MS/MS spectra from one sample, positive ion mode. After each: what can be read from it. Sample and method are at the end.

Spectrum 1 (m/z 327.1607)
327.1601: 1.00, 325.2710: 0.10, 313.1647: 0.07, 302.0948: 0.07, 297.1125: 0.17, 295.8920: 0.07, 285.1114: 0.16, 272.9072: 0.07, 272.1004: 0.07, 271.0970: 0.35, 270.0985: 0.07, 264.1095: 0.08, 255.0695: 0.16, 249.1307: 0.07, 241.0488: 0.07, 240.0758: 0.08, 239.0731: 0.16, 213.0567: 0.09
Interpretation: Ion formula probably C20H23O4+. This scan alone may not settle the call. It comes off at 9.0 min.

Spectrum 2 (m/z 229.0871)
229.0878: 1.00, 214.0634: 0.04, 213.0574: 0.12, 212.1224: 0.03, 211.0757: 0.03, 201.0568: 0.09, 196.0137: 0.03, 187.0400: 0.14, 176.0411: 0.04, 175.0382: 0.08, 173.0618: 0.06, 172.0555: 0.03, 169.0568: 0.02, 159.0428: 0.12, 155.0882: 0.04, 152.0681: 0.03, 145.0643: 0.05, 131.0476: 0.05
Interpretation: Ion formula probably C14H13O3+. It comes off at 9.0 min.

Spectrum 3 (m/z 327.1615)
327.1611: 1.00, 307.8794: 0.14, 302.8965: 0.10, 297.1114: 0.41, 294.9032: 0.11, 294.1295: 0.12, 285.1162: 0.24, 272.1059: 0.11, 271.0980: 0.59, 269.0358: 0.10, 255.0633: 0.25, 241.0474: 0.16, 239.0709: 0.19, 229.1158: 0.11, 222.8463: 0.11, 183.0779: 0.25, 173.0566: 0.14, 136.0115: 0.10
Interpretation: The ion is C20H23O4+. This scan alone may not settle the call. It comes off at 9.1 min.

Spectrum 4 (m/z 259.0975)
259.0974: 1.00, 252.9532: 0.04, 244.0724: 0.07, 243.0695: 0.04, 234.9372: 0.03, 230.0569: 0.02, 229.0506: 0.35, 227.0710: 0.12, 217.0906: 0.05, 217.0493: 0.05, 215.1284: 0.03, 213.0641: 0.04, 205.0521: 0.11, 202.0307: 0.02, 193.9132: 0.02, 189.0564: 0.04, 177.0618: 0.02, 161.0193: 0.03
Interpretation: C15H15O4+; most likely C15H14O4 as [M+H]+. No structure assigned. It comes off at 9.1 min.
Fragment ions: 217.0493 C12H9O4+ | 227.0710 C14H11O3+ | 229.0506 C13H9O4+ | 259.0974 C15H15O4+ precursor
Candidates for C15H14O4 [M+H]+, with the chance of each: 0.07 Xanthoxyletin, COc1c2c(cc3oc(=O)ccc13)OC(C)(C)C=C2 | 0.05 Alloxanthoxyletin, COc1cc2oc(=O)ccc2c2c1C=CC(C)(C)O2 | 0.05 5-Methoxyseselin, COc1cc2c(c3oc(=O)ccc13)C=CC(C)(C)O2 | 0.83 something else

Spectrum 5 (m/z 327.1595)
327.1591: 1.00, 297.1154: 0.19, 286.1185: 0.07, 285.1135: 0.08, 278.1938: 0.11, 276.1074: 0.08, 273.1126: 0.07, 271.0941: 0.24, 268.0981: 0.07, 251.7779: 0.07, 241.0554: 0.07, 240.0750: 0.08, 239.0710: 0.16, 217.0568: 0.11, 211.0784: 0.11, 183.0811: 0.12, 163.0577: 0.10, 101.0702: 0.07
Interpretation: Ion formula probably C20H23O4+. It comes off at 9.1 min.

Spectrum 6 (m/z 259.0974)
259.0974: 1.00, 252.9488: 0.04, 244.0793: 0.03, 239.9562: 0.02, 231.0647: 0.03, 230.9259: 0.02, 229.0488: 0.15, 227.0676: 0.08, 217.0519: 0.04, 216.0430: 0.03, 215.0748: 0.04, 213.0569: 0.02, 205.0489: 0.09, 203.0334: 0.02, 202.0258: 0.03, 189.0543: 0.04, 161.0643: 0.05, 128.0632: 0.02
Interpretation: The ion is C15H15O4+. It comes off at 9.1 min.

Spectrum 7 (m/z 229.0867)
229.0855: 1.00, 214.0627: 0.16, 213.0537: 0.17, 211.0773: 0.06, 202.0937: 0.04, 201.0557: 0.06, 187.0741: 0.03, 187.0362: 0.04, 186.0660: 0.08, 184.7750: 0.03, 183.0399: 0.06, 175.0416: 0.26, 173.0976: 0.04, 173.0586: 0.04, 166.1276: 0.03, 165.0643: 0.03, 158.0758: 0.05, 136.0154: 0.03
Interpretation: The ion is C14H13O3+. It comes off at 9.1 min.

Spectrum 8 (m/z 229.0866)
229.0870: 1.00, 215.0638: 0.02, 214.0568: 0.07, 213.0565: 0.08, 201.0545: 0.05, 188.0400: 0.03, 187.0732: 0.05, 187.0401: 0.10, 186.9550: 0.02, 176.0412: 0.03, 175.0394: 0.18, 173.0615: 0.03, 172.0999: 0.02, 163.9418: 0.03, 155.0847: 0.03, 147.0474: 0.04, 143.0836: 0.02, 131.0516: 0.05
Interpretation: The ion is C14H13O3+. It comes off at 9.1 min.

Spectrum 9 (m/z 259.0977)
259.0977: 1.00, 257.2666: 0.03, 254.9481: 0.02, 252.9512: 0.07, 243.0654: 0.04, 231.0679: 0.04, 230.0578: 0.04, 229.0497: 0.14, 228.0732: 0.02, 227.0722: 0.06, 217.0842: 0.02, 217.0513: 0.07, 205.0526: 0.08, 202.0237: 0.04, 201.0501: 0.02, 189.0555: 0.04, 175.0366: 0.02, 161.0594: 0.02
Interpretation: Ion formula probably C15H15O4+. It comes off at 9.1 min.

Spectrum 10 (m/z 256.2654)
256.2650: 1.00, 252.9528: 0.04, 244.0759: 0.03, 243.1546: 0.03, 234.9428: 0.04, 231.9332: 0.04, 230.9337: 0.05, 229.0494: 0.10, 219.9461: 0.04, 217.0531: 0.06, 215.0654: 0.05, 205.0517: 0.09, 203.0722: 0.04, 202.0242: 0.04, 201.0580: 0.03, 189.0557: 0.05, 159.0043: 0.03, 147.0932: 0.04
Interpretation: Ion formula probably C16H34NO+. This scan alone may not settle the call. It comes off at 9.1 min.

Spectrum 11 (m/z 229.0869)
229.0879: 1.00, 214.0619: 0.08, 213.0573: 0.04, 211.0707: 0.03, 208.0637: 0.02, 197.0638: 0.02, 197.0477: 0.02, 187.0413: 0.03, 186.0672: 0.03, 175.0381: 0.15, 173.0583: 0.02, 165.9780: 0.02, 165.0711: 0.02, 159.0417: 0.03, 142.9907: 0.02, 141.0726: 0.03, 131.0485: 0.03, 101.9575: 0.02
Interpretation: Ion formula probably C14H13O3+. It comes off at 9.1 min.
Fragment ions: 131.0485 C9H7O+ | 165.0711 C13H9+ | 173.0583 C11H9O2+ | 175.0381 C10H7O3+ | 229.0879 C14H13O3+ precursor
Candidates, with the chance of each: 0.06 Marmesin, CC(C)(O)C1Cc2cc3ccc(=O)oc3cc2O1 as [M+H-H2O]+ | 0.05 Seselin, CC1(C)C=Cc2c(ccc3ccc(=O)oc23)O1 as [M+H]+ | 0.89 something else

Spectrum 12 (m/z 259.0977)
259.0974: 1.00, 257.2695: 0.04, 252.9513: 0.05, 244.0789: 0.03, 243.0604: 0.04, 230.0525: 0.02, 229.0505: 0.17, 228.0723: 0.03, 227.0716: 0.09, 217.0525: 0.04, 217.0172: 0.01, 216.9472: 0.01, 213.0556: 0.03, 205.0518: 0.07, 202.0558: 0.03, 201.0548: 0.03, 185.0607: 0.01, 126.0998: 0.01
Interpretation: C15H15O4+; most likely C15H14O4 as [M+H]+. No structure assigned. It comes off at 9.1 min.

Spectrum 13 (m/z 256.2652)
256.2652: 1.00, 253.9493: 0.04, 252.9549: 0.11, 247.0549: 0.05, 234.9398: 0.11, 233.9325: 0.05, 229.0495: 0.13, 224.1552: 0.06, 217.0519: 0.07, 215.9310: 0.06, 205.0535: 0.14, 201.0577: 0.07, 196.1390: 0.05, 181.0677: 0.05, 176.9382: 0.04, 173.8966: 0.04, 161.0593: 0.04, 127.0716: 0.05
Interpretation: Ion formula probably C16H34NO+. This scan alone may not settle the call. It comes off at 9.1 min.

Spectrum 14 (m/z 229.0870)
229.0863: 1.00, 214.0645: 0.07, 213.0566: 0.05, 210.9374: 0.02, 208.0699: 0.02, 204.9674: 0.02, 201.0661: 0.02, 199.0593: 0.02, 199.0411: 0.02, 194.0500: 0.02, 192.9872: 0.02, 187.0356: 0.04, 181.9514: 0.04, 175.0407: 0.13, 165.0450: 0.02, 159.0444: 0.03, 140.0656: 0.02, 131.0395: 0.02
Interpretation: Ion formula probably C14H13O3+. It comes off at 9.1 min.

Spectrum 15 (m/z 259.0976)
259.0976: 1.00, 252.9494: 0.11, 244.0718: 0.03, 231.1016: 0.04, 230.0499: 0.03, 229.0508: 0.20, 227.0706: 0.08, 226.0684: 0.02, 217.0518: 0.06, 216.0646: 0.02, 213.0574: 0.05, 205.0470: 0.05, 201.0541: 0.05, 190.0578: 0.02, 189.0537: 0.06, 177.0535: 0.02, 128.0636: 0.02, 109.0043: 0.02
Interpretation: C15H15O4+; most likely C15H14O4 as [M+H]+. No structure assigned. It comes off at 9.1 min.
Fragment ions: 177.0535 C10H9O3+ | 189.0537 C11H9O3+ | 201.0541 C12H9O3+ | 227.0706 C14H11O3+ | 229.0508 C13H9O4+ | 231.1016 C14H15O3+ | 259.0976 C15H15O4+ precursor
Candidates for C15H14O4 [M+H]+, with the chance of each: 0.08 Xanthoxyletin, COc1c2c(cc3oc(=O)ccc13)OC(C)(C)C=C2 | 0.07 5-Methoxyseselin, COc1cc2c(c3oc(=O)ccc13)C=CC(C)(C)O2 | 0.06 Alloxanthoxyletin, COc1cc2oc(=O)ccc2c2c1C=CC(C)(C)O2 | 0.79 something else

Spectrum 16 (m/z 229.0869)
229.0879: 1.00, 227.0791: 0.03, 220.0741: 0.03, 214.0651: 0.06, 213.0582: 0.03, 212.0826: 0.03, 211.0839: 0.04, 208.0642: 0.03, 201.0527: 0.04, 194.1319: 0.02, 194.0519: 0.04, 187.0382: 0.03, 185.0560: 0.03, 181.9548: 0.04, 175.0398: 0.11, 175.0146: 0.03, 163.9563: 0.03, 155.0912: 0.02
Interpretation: Ion formula probably C14H13O3+. It comes off at 9.2 min.

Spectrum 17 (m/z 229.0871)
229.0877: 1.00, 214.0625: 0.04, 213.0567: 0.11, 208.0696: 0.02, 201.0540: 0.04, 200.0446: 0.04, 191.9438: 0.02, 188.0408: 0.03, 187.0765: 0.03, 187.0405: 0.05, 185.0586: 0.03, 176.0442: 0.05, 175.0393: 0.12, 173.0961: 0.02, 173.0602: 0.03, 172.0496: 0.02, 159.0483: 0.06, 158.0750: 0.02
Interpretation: The ion is C14H13O3+. This scan alone may not settle the call. It comes off at 9.2 min.

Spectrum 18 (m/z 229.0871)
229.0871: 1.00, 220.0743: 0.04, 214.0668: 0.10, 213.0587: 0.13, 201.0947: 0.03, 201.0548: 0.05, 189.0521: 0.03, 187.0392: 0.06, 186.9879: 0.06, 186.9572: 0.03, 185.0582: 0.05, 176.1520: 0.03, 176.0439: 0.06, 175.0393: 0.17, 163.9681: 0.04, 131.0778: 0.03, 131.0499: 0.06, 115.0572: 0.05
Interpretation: Ion formula probably C14H13O3+. It comes off at 9.2 min.

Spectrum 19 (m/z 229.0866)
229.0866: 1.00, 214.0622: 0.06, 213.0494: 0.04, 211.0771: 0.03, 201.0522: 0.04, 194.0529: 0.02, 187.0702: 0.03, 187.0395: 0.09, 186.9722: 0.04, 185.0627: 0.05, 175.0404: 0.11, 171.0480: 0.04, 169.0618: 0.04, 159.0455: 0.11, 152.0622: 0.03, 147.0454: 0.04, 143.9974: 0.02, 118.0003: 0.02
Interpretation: The ion is C14H13O3+. It comes off at 9.2 min.

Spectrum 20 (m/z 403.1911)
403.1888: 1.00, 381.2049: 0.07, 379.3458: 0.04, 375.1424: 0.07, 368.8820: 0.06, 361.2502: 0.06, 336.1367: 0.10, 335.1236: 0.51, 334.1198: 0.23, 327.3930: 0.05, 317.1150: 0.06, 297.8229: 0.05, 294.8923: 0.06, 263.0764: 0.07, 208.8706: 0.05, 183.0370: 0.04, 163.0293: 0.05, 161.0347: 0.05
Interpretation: Ion formula probably C24H28NaO4+. This scan alone may not settle the call. It comes off at 9.3 min.
Fragment ions: 335.1236 C19H20NaO4+ | 403.1888 C24H28NaO4+ precursor

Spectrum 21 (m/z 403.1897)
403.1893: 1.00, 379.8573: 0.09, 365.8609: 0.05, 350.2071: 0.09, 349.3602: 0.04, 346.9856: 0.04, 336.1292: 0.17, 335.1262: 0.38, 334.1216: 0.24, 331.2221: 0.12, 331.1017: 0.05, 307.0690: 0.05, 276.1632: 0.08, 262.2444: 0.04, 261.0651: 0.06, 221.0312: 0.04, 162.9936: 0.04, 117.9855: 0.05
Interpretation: Ion formula probably C24H28NaO4+. This scan alone may not settle the call. It comes off at 9.3 min.

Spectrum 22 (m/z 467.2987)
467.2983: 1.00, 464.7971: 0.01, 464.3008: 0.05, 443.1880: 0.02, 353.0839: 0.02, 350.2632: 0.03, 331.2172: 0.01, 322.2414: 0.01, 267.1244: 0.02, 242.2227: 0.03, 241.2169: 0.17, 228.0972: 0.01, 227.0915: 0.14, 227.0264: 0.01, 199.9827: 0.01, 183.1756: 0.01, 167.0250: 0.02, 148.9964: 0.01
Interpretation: Ion formula probably C24H44NaO7+. Another ion of the same compound would help confirm this. It comes off at 9.3 min.
Fragment ions: 183.1756 C12H23O+ | 227.0915 C11H15O5+ | 241.2169 C15H29O2+ | 467.2983 C24H44NaO7+ precursor

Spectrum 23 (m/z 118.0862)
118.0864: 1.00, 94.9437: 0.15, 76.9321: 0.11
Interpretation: Ion formula probably C5H12NO2+. It comes off at 9.5 min.

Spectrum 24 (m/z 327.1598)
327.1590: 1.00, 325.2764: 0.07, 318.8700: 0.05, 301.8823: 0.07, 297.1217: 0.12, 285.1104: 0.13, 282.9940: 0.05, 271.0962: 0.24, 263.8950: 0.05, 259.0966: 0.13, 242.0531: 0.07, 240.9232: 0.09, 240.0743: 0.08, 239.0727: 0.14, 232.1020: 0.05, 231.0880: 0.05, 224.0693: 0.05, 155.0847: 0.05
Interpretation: Ion formula probably C20H23O4+. It comes off at 9.6 min.

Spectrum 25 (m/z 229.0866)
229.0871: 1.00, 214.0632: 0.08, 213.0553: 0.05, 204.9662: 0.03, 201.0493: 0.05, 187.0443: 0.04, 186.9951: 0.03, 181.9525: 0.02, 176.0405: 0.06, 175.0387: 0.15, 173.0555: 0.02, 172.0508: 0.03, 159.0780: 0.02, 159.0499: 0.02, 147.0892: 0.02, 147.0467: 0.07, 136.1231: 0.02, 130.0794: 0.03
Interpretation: C14H13O3+; most likely C14H12O3 as [M+H]+. No structure assigned. It comes off at 9.6 min.

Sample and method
Sample origin: Citrus sinensis
Acquired on: maXis 4G
Study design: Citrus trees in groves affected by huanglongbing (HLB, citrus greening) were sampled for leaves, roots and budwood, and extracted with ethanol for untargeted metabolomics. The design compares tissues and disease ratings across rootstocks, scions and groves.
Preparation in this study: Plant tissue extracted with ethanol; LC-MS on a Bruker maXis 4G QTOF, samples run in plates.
Strain: Hamlin
Genotype: rootstock: Swingle
Hlb disease rating: 1
Material: Budwood
Dataset: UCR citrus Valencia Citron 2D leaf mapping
